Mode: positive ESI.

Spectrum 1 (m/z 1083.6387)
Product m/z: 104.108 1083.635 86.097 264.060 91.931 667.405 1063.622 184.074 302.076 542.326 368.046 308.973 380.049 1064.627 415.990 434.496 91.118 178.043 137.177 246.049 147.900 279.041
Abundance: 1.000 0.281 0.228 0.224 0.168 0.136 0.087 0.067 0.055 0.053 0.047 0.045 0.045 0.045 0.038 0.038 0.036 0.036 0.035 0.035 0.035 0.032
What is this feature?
By mass alone: 104.108 C5H14NO+, 86.097 C5H12N+. Often a marker: 104.108 (choline); isomers are possible. Formula: undetermined. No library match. Retention time: 3.4 min.

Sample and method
Species: Homo sapiens
Instrument: Q-Exactive
Preparation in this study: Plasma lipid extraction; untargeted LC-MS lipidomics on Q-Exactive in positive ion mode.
Material: plasma
Clinical group: early-stage lung cancer
Method: positive mode LC-MS, Q-Exactive
Study: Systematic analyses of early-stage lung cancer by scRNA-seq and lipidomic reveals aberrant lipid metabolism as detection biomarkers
